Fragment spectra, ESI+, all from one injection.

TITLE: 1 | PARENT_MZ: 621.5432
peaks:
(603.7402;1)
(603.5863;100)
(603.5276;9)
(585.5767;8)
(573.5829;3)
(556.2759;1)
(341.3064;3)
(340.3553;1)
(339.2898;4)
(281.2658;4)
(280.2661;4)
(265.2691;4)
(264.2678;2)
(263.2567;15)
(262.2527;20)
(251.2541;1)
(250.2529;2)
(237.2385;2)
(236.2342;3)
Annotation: Tentative composition C39H73O5+. Some main peaks are unassigned, so the spectrum may be mixed. Retention time: 8.2 min.

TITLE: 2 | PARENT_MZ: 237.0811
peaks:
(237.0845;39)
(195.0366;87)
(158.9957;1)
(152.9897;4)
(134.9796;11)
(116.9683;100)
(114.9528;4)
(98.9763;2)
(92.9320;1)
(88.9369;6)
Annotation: Likely calcium adduct ion: CaC8H21O3S+. Retention time: 8.2 min.

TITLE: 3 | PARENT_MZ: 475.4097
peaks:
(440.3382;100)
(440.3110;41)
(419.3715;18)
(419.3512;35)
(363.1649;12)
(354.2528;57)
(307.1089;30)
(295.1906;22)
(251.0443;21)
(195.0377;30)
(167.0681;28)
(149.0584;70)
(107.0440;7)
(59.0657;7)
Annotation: Ion formula C31H55O3+; adduct and structure open. This scan alone may not settle the call. Retention time: 8.3 min.

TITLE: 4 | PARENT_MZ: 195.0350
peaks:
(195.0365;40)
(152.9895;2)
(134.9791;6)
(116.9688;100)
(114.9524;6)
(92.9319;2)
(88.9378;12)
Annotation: Reads as inorganic or metal-containing ion. Retention time: 8.4 min.

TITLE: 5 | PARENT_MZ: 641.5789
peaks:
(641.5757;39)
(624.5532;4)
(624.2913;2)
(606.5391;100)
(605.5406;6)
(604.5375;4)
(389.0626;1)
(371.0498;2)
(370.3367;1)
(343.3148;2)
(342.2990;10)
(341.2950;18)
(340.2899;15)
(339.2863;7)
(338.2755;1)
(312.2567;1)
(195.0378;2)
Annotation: Tentative composition C38H77N2O5+. Another ion of the same compound would help confirm this. Retention time: 8.2 min.

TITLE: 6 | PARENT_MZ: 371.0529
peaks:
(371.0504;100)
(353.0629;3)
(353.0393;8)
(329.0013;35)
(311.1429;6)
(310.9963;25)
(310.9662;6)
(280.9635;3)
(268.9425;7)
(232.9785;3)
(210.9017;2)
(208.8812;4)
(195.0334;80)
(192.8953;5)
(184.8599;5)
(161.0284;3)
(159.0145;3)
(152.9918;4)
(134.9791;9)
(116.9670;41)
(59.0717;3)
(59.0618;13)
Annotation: Reads as metal adduct ion. Retention time: 8.3 min.

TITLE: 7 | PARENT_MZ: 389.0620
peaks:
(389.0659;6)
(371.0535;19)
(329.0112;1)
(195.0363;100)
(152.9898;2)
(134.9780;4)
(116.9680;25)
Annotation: The ion at 195.0363 would be the monomer if this is a proton-bound dimer. Mass differences fit H2O to 371.0535. Retention time: 8.3 min.

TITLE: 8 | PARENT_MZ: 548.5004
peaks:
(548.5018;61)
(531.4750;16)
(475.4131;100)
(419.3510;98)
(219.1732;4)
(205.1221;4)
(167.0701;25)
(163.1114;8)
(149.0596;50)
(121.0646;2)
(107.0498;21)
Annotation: Likely Irganox 1076, CCCCCCCCCCCCCCCCCCOC(=O)CCc1cc(C(C)(C)C)c(O)c(C(C)(C)C)c1 or a close isomer (C35H62O3, [M+NH4]+). Retention time: 8.2 min.
Fragment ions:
m/z 107.0498 C7H7O+
m/z 149.0596 C9H9O2+
m/z 163.1114 C11H15O+
m/z 167.0701 C9H11O3+
m/z 205.1221 C13H17O2+
m/z 419.3510 C27H47O3+ loss of C8H19N
m/z 475.4131 C31H55O3+ loss of C4H11N
m/z 531.4750 C35H63O3+ loss of NH3
m/z 548.5018 C35H66NO3+ (precursor)
Structure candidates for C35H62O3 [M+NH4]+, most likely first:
Irganox 1076, CCCCCCCCCCCCCCCCCCOC(=O)CCc1cc(C(C)(C)C)c(O)c(C(C)(C)C)c1, p=0.77
octadecyl 3-(2,3-ditert-butyl-4-hydroxyphenyl)propanoate, CCCCCCCCCCCCCCCCCCOC(=O)CCc1ccc(O)c(C(C)(C)C)c1C(C)(C)C, p=0.03
something else, p=0.20

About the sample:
Organism: Homo sapiens
Study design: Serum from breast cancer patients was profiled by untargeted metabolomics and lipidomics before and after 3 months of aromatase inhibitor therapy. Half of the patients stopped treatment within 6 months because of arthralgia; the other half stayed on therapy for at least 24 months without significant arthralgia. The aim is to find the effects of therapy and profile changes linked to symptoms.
Clinical group: no significant arthralgia, stayed on therapy
Treatment: aromatase inhibitor therapy
Time: 3 months
Material: serum
Method: positive mode
Dataset: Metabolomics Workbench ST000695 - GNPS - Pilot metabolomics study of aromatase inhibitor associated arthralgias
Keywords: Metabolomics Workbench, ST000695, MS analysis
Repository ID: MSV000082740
